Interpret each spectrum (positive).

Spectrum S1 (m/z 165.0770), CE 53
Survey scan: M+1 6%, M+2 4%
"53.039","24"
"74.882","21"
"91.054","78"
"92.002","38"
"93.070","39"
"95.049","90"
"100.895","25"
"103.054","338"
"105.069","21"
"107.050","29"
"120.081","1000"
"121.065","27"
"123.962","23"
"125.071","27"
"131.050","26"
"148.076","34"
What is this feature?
The ion is C7H9N4O+. A better scan would help confirm this. Much of the strong signal is not assigned to this ion. Retention time: 1594 s.

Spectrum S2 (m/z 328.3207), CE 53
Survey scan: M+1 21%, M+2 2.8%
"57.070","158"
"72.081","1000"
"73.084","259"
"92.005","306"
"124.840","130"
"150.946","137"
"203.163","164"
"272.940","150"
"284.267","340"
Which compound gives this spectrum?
Tentative composition C20H42NO2+. Much of the strong signal is not assigned to this ion. Retention time: 1569 s.

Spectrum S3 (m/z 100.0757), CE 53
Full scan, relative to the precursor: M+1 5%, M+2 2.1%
"58.066","106" (C3H8N+ loss of C2H2O)
"60.056","29"
"61.029","193"
"61.040","1000"
"72.045","330" (C3H6NO+ loss of C2H4)
"87.068","844"
"92.003","50"
Which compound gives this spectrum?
The ion is C5H10NO+. (p = 0.90). Retention time: 1614 s.

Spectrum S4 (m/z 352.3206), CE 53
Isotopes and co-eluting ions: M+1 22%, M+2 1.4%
"58.987","83"
"67.054","263" (C5H7+)
"70.065","107" (C4H8N+)
"72.081","1000" (C4H10N+)
"73.084","154"
"81.070","137" (C6H9+)
"90.092","153" (C4H12NO+)
"95.086","116" (C7H11+)
What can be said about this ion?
Tentatively 2-(dimethylamino)ethyl (9Z,12Z)-octadeca-9,12-dienoate, CCCCCC=CCC=CCCCCCCCC(=O)OCCN(C)C or a related isomer (C22H41NO2, [M+H]+). Class: Fatty Acyls. (p = 0.51). Retention time: 1556 s.
Candidates for C22H41NO2 [M+H]+, with the chance of each: 2-(dimethylamino)ethyl (9Z,12Z)-octadeca-9,12-dienoate, CCCCCC=CCC=CCCCCCCCC(=O)OCCN(C)C (0.27); CCCCCC=CCC=CCCCCCCCC(=O)OC(C)N(C)C (in silico) (0.04); something else (0.69)

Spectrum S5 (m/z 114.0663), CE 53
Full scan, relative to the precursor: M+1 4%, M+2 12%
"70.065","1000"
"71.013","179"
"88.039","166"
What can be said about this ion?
Ion C4H8N3O+, likely [M+H]+ of C4H7N3O; structure open. Retention time: 1601 s.

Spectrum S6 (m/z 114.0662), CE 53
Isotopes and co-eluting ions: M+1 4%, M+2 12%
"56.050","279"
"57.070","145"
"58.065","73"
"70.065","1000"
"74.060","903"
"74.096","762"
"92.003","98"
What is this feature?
The ion is C4H8N3O+. A better scan would help confirm this. Retention time: 1582 s.

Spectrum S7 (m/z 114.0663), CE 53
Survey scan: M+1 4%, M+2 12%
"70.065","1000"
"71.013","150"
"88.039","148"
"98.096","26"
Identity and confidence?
Ion C4H8N3O+, likely [M+H]+ of C4H7N3O; structure open. Retention time: 1578 s.

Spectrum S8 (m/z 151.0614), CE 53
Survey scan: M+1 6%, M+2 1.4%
"58.902","231"
"85.031","228"
"95.060","1000" (C5H7N2+ loss of CN2O)
"96.045","288" (C5H6NO+ loss of CHN3)
"136.030","214"
Annotation?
Ion C6H7N4O+, likely [M+H]+ of C6H6N4O; structure open. (p = 0.71). Retention time: 1589 s.
Candidates for C6H6N4O [M+H]+, with the chance of each: 5-methyl-[1,2,3,4]tetrazolo[1,5-a]pyridin-7-ol, Cc1cc(O)cc2nnnn12 (0.07); Nc1cc2n[nH]nc2cc1O (in silico) (0.03); something else (0.90)

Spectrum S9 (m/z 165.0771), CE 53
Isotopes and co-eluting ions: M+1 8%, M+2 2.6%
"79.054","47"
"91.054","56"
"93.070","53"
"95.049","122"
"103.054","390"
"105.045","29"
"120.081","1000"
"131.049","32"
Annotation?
The ion is C7H9N4O+. A better scan would help confirm this. Much of the strong signal is not assigned to this ion. Retention time: 1550 s.

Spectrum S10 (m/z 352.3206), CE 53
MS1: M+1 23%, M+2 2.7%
"55.055","165" (C4H7+)
"56.050","92" (C3H6N+)
"67.054","283" (C5H7+)
"70.065","125" (C4H8N+)
"72.081","1000" (C4H10N+)
"73.084","226"
"81.044","89"
"81.070","152" (C6H9+)
"90.092","165" (C4H12NO+)
"95.086","111" (C7H11+)
"123.982","87"
"139.042","90"
Which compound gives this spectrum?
Tentatively 2-(dimethylamino)ethyl (9Z,12Z)-octadeca-9,12-dienoate, CCCCCC=CCC=CCCCCCCCC(=O)OCCN(C)C or a related isomer (C22H41NO2, [M+H]+). Class: Fatty Acyls. (p = 0.53). Retention time: 1579 s.
Candidates for C22H41NO2 [M+H]+, with the chance of each: 2-(dimethylamino)ethyl (9Z,12Z)-octadeca-9,12-dienoate, CCCCCC=CCC=CCCCCCCCC(=O)OCCN(C)C (0.53); N-(1-hydroxybutan-2-yl)octadeca-9,12-dienamide, CCCCCC=CCC=CCCCCCCCC(=O)NC(CC)CO (0.05); something else (0.42)

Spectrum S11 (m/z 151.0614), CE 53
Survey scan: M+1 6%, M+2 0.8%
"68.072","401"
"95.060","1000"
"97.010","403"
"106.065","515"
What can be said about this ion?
Ion C6H7N4O+, likely [M+H]+ of C6H6N4O; structure open. Much of the strong signal is not assigned to this ion. Retention time: 1566 s.

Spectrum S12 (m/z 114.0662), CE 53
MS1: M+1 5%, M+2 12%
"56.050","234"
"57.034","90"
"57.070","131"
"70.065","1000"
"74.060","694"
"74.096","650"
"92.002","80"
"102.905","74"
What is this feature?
Tentative composition C4H8N3O+. A better scan would help confirm this. Retention time: 1604 s.

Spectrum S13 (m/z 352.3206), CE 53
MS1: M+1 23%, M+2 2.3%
"55.055","108" (C4H7+)
"67.055","223" (C5H7+)
"69.071","103" (C5H9+)
"70.066","189" (C4H8N+)
"72.081","1000" (C4H10N+)
"73.084","155"
"79.054","148" (C6H7+)
"81.070","230" (C6H9+)
"84.966","114"
"90.092","245" (C4H12NO+)
"98.120","110"
"313.736","108"
"337.659","107"
Best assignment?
Tentatively 2-(dimethylamino)ethyl (9Z,12Z)-octadeca-9,12-dienoate, CCCCCC=CCC=CCCCCCCCC(=O)OCCN(C)C or a related isomer (C22H41NO2, [M+H]+). Class: Fatty Acyls. (p = 0.53). Retention time: 1601 s.
Candidates for C22H41NO2 [M+H]+, with the chance of each: 2-(dimethylamino)ethyl (9Z,12Z)-octadeca-9,12-dienoate, CCCCCC=CCC=CCCCCCCCC(=O)OCCN(C)C (0.53); N-(1-hydroxybutan-2-yl)octadeca-9,12-dienamide, CCCCCC=CCC=CCCCCCCCC(=O)NC(CC)CO (0.05); something else (0.42)

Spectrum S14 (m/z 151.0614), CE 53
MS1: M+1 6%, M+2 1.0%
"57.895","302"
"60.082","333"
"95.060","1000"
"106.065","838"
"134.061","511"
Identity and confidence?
Tentative composition C6H7N4O+. Much of the strong signal is not assigned to this ion. Retention time: 1611 s.

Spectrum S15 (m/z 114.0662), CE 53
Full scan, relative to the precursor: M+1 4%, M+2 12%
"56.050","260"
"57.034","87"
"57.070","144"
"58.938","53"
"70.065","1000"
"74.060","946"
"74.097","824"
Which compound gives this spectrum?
The ion is C4H8N3O+. A better scan would help confirm this. Retention time: 1559 s.

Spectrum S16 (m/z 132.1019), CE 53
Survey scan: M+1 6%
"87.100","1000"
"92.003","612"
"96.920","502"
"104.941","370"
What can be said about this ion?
The ion is C6H14NO2+. Much of the strong signal is not assigned to this ion. Retention time: 1550 s.

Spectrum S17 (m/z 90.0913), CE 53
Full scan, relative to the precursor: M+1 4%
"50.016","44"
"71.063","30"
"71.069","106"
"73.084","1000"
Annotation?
The ion is C4H12NO+. Much of the strong signal is not assigned to this ion. Retention time: 1592 s.

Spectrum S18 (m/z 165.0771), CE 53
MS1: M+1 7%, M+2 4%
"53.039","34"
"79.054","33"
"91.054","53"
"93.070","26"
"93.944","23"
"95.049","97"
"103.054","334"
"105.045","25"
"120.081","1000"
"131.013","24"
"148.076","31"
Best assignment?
The ion is C7H9N4O+. A better scan would help confirm this. Much of the strong signal is not assigned to this ion. Retention time: 1572 s.

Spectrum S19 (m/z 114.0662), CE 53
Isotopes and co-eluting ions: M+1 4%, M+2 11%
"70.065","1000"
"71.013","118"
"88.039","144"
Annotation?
Ion C4H8N3O+, likely [M+H]+ of C4H7N3O; structure open. Retention time: 1556 s.

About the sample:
Mass spectrometer: Thermo Q Exactive Orbitrap
Study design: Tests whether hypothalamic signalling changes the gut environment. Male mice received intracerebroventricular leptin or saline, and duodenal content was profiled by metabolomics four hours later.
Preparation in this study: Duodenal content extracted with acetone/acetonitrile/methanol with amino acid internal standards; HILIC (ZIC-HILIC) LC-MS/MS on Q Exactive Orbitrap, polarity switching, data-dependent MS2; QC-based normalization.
Run type: pooled QC
Sample metadata: sample source: Quality Control; material: Duodenum; treatment group: Quality Control
Project: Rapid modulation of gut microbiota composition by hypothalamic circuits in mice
